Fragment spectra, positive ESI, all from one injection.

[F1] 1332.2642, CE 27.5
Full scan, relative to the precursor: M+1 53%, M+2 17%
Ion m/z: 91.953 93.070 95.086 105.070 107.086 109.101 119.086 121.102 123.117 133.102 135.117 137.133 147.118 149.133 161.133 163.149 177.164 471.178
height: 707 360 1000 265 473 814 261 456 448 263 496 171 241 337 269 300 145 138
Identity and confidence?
By mass alone: 163.149 C12H19+, 161.133 C12H17+, 149.133 C11H17+, 147.118 C11H15+, 133.102 C10H13+, 123.117 C9H15+, 121.102 C9H13+, 109.101 C8H13+, 105.070 C8H9+, 93.070 C7H9+. Formula: undetermined. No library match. tR 22.6 min.

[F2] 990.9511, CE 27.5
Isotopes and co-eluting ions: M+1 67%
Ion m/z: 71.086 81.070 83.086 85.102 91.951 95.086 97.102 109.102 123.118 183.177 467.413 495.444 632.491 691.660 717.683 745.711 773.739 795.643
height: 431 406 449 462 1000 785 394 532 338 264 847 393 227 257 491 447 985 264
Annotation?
The ion is C63H124NO6+. Class: Glycerolipids. A better scan would help confirm this. Estimated probability 0.94. tR 22.7 min.
Peaks: 71.086 C5H11+; 81.070 C6H9+; 83.086 C6H11+; 85.102 C6H13+; 95.086 C7H11+; 97.102 C7H13+; 109.102 C8H13+; 123.118 C9H15+; 183.177 C12H23O+; 467.413 C29H55O4+; 495.444 C31H59O4+; 691.660 C45H87O4+; 717.683 C47H89O4+; 745.711 C49H93O4+; 773.739 C51H97O4+

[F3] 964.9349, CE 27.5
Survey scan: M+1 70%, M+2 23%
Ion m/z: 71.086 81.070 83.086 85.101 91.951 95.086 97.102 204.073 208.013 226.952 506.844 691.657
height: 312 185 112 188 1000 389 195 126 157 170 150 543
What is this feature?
The ion is C61H122NO6+. Class: Glycerolipids. A better scan would help confirm this. Estimated probability 0.95. tR 22.7 min.
Peaks: 71.086 C5H11+; 81.070 C6H9+; 83.086 C6H11+; 85.101 C6H13+; 95.086 C7H11+; 97.102 C7H13+; 691.657 C45H87O4+

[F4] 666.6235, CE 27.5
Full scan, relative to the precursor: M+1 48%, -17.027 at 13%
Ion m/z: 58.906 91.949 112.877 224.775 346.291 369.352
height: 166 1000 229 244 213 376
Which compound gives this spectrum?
Reads as inorganic or metal-containing ion. Estimated probability 0.65. tR 22.7 min.

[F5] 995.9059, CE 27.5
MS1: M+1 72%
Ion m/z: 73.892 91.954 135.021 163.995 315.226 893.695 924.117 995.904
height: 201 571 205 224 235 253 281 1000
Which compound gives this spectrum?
Tentative composition C63H120NaO6+. This ion alone may not settle the call. Some main peaks are unassigned, so the spectrum may be mixed. tR 22.7 min.

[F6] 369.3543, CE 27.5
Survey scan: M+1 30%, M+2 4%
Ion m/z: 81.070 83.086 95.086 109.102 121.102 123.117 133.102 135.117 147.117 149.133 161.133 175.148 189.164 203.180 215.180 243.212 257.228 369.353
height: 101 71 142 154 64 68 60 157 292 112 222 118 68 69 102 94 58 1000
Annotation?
The ion is C27H45+. Class: Steroids and steroid derivatives. A better scan would help confirm this. Estimated probability 0.93. tR 22.8 min.
Peaks: 81.070 C6H9+; 83.086 C6H11+; 95.086 C7H11+; 109.102 C8H13+; 121.102 C9H13+; 123.117 C9H15+; 133.102 C10H13+; 135.117 C10H15+; 147.117 C11H15+; 149.133 C11H17+; 161.133 C12H17+; 175.148 C13H19+; 189.164 C14H21+; 203.180 C15H23+; 215.180 C16H23+; 243.212 C18H27+; 257.228 C19H29+; 369.353 precursor

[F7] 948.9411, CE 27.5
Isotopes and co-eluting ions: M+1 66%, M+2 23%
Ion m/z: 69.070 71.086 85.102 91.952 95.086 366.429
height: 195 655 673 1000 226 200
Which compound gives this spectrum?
By mass alone: 95.086 C7H11+, 85.102 C6H13+, 71.086 C5H11+, 69.070 C5H9+. Formula: undetermined. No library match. tR 22.8 min.

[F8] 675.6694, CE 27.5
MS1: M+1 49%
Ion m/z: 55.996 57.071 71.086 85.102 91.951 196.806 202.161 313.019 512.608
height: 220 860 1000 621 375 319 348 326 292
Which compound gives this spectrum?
By mass alone: 85.102 C6H13+, 71.086 C5H11+, 57.071 C4H9+. Formula: undetermined. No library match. tR 22.8 min.

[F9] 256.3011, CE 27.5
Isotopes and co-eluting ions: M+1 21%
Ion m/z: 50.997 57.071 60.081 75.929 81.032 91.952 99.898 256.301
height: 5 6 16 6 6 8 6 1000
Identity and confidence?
Tentative composition C17H38N+. A better scan would help confirm this. tR 22.8 min.

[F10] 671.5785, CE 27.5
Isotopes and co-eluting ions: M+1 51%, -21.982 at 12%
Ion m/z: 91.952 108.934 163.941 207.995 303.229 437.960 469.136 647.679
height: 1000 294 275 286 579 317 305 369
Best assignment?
Reads as inorganic or metal-containing ion. Estimated probability 0.65. tR 22.8 min.

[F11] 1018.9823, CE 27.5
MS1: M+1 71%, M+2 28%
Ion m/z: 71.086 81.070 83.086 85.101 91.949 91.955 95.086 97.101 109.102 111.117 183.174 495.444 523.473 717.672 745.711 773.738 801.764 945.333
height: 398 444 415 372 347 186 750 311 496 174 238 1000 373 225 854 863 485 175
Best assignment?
By mass alone: 111.117 C8H15+, 109.102 C8H13+, 97.101 C7H13+, 95.086 C7H11+, 85.101 C6H13+, 83.086 C6H11+, 81.070 C6H9+, 71.086 C5H11+. Formula: undetermined. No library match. tR 22.9 min.

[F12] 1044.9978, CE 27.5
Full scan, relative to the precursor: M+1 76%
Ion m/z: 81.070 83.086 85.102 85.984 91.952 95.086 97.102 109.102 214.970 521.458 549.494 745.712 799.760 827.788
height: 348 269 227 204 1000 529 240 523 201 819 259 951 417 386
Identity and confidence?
By mass alone: 109.102 C8H13+, 97.102 C7H13+, 95.086 C7H11+, 85.102 C6H13+, 83.086 C6H11+, 81.070 C6H9+. Formula: undetermined. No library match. tR 22.9 min.

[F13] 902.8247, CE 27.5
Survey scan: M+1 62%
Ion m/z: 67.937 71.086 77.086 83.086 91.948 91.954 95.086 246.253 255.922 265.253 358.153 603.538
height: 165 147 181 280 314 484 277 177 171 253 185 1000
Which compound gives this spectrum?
C57H108NO6+; most likely C57H104O6 as [M+NH4]+. No structure assigned. Class: Glycerolipids. A better scan would help confirm this. Estimated probability 0.88. tR 22.9 min.
Peaks: 71.086 C5H11+; 83.086 C6H11+; 95.086 C7H11+; 265.253 C18H33O+; 603.538 C39H71O4+

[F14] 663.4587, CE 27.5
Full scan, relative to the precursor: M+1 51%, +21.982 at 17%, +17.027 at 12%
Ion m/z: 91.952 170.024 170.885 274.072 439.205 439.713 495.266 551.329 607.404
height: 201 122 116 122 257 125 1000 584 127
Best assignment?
[M+H]+ of C42H63O4P; probably Tris(2,4-di-tert-butylphenyl)phosphate, CC(C)(C)c1ccc(OP(=O)(Oc2ccc(C(C)(C)C)cc2C(C)(C)C)Oc2ccc(C(C)(C)C)cc2C(C)(C)C)c(C(C)(C)C)c1 or a near isomer. Estimated probability 0.85. tR 23.0 min.
Chance of each structure for C42H63O4P [M+H]+: Tris(2,4-di-tert-butylphenyl)phosphate, CC(C)(C)c1ccc(OP(=O)(Oc2ccc(C(C)(C)C)cc2C(C)(C)C)Oc2ccc(C(C)(C)C)cc2C(C)(C)C)c(C(C)(C)C)c1 (0.37); tris(3,5-ditert-butylphenyl) phosphate, CC(C)(C)c1cc(OP(=O)(Oc2cc(C(C)(C)C)cc(C(C)(C)C)c2)Oc2cc(C(C)(C)C)cc(C(C)(C)C)c2)cc(C(C)(C)C)c1 (0.04); none of these (0.59)
Peaks: 439.205 C26H32O4P+; 495.266 C30H40O4P+; 551.329 C34H48O4P+

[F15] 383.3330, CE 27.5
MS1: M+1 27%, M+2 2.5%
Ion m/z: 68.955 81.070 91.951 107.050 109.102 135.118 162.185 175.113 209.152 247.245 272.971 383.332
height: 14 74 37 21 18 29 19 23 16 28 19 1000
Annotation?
C27H43O+; most likely C27H42O as [M+H]+. No structure assigned. Class: Steroids and steroid derivatives. A better scan would help confirm this. Estimated probability 0.79. tR 23.0 min.
Chance of each structure for C27H42O [M+H]+: 3,5-cholestadien-7-one, CC(C)CCCC(C)C1CCC2C3C(=O)C=C4C=CCCC4(C)C3CCC12C (0.15); CC(C)CCCC(C)C1CCC2C3=CC(=O)C45CC4CCC5(C)C3CCC21C (0.07); CC(C)CCCC(C)C1CCC2C3=CC=C4CC(=O)CCC4(C)C3CCC21C (0.06); CC(C)CCCC(C)C1CCC2C3=CC(=O)C4CC=CCC4(C)C3CCC21C (0.04); CC(C)CCCC(C)C1CCC2C3C(C=O)=C4C=CCCC4(C)C3CCC12C (0.04); none of these (0.64)
Peaks: 81.070 C6H9+; 107.050 C7H7O+; 109.102 C8H13+; 135.118 C10H15+; 175.113 C12H15O+; 247.245 C18H31+; 383.332 precursor

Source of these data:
Sample origin: Mus musculus
Instrument: Thermo Q Exactive Orbitrap
Study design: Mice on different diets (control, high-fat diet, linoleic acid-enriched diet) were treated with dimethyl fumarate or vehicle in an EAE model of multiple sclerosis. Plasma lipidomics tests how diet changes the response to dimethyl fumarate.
Material: blood plasma
Medium: linoleic acid-enriched diet
Treatment: vehicle
This injection: sample source: Plasma; chromatography: Reversed phase; Thermo Acclaim C30 (150 x 2.1mm,3um)
Project: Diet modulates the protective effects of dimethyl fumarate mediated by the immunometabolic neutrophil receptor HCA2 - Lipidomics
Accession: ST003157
